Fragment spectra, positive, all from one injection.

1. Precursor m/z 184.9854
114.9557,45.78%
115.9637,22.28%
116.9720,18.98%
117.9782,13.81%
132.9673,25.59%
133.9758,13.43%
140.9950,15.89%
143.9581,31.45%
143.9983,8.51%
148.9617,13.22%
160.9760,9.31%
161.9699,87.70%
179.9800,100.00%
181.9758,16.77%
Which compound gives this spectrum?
Reads as inorganic or metal-containing ion. Confidence 0.80. Eluted at 10.0 min.

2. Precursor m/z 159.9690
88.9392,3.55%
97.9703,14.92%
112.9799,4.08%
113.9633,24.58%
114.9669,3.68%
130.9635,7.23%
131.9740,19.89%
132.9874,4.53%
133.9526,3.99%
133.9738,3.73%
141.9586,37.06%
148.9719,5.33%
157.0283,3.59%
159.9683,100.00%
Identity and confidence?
Reads as inorganic or metal-containing ion. Confidence 0.80. Eluted at 10.0 min.

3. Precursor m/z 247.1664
123.0816,4.82%
124.0871,100.00% C6H10N3+ loss of C6H9N3
126.0970,6.92%
148.0808,5.21%
170.9279,6.06%
189.1084,4.35%
192.9003,6.45%
192.9682,6.69%
206.1379,8.79% C10H16N5+ loss of C2H3N
208.0764,6.38%
247.1681,59.08% C12H19N6+ precursor
Annotation?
Tentative composition C12H19N6+. This scan alone may not settle the call. Confidence 0.87. Eluted at 10.0 min.

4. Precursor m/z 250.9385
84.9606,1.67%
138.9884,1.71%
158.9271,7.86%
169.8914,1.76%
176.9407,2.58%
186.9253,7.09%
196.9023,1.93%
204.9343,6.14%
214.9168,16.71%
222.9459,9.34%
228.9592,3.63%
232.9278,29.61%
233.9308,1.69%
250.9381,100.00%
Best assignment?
Reads as inorganic or metal-containing ion. Confidence 0.80. Eluted at 10.0 min.

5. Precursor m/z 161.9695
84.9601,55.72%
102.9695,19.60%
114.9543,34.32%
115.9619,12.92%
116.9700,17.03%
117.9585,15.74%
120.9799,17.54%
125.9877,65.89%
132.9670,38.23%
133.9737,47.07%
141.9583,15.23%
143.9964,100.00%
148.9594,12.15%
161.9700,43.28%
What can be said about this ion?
Reads as inorganic or metal-containing ion. Confidence 0.80. Eluted at 10.0 min.

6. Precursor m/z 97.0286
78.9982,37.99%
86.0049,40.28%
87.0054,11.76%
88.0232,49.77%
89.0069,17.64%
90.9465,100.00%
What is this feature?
Tentative composition C5H5O2+. This scan alone may not settle the call. Eluted at 10.0 min.

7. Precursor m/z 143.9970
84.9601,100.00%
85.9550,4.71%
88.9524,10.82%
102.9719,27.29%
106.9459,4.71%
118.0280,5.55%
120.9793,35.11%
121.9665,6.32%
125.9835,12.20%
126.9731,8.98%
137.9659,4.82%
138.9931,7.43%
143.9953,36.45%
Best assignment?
Probably not a sample metabolite as such: calcium adduct ion, CaC4H5N2Na+. Confidence 0.80. Eluted at 10.0 min.

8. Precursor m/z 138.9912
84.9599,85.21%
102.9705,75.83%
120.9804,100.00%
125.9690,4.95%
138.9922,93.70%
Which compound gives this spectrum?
Probably not a sample metabolite as such: calcium adduct ion, CaCH7O5+. Confidence 0.79. Eluted at 10.0 min.

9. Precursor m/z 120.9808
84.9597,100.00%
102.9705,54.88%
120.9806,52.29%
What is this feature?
Mass differences fit H2O to 102.9705, 2 H2O to 84.9597. No formula scored well. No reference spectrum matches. Eluted at 10.0 min.

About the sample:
Source: Homo sapiens
Mass spectrometer: maXis
Preparation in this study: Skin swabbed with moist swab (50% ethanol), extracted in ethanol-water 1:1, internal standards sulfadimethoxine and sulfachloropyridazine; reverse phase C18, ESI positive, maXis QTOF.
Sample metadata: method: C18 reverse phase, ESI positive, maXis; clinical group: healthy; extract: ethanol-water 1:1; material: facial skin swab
Title: Shiseido skin samples
